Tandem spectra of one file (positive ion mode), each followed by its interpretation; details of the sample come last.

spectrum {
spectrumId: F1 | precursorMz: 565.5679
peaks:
282.279(100) = C18H36NO+ / 310.310(72) = C20H40NO+ / 327.338(30) = C20H43N2O+ / 299.307(28) = C18H39N2O+ / 281.296(22) = C18H37N2+ / 311.313(21)
283.282(15) / 309.325(12) = C20H41N2+ / 565.569(12) = C36H73N2O2+ precursor / 328.338(8) / 300.311(6) / 135.002(5)
158.962(3) / 226.952(3) / 284.285(2)
}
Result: Tentatively N-[2-(hexadecanoylamino)ethyl]octadecanamide, CCCCCCCCCCCCCCCCCC(=O)NCCNC(=O)CCCCCCCCCCCCCCC or a related isomer (C36H72N2O2, [M+H]+). Eluted at 785 s.
Ranked candidates for C36H72N2O2 [M+H]+: N-[2-(hexadecanoylamino)ethyl]octadecanamide, CCCCCCCCCCCCCCCCCC(=O)NCCNC(=O)CCCCCCCCCCCCCCC 0.64; something else 0.36

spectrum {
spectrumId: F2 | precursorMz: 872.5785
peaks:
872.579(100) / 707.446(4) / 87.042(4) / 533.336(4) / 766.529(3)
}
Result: Ion formula probably C50H83NO9P+. This scan alone may not settle the call. Eluted at 659 s.

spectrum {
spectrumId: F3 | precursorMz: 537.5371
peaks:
282.280(100) = C18H36NO+ / 299.306(18) = C18H39N2O+ / 283.284(18) / 281.295(17) = C18H37N2+ / 300.311(4) / 535.326(4)
537.542(3) / 135.003(3)
}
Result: Tentatively N-[2-(hexadecanoylamino)ethyl]hexadecanamide, CCCCCCCCCCCCCCCC(=O)NCCNC(=O)CCCCCCCCCCCCCCC or a related isomer (C34H68N2O2, [M+H]+). Class: Fatty Acyls. Eluted at 718 s.
Ranked candidates for C34H68N2O2 [M+H]+: N-[2-(hexadecanoylamino)ethyl]hexadecanamide, CCCCCCCCCCCCCCCC(=O)NCCNC(=O)CCCCCCCCCCCCCCC 0.68; something else 0.32

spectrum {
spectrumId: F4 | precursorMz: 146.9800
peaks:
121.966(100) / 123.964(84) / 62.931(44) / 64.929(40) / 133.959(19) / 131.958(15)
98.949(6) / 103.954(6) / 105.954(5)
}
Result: Reads as inorganic or metal-containing ion. Eluted at 781 s.

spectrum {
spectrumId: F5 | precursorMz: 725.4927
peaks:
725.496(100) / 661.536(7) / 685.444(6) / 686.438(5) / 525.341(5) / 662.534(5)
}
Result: Ion formula probably C39H73NaO8P+. What was isolated is the M+2 isotope of that ion. Eluted at 764 s.

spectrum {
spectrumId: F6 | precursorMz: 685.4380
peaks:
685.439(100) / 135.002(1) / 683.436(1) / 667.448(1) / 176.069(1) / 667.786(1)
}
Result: The ion is C42H63NaO4P+. This ion alone may not settle the call. Eluted at 708 s.

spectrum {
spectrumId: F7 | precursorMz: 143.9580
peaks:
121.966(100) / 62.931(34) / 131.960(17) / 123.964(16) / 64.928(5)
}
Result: Reads as inorganic or metal-containing ion. Eluted at 770 s.

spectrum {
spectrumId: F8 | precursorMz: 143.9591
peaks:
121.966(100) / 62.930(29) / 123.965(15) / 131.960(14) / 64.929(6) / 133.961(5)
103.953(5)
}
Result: Reads as inorganic or metal-containing ion. Eluted at 764 s.

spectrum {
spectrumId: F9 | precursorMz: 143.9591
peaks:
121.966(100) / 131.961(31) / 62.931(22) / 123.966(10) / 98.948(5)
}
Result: Reads as inorganic or metal-containing ion. Eluted at 772 s.

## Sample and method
Source given for the study: food metagenome
Mass spectrometer: maXis
Extract: ethanol-water (19:1)
Method: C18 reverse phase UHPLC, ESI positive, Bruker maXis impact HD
Setting: solid material, frozen
Material: Cheese_sheep_soft
Project: GFOP - Food - Beverage - Data set 1
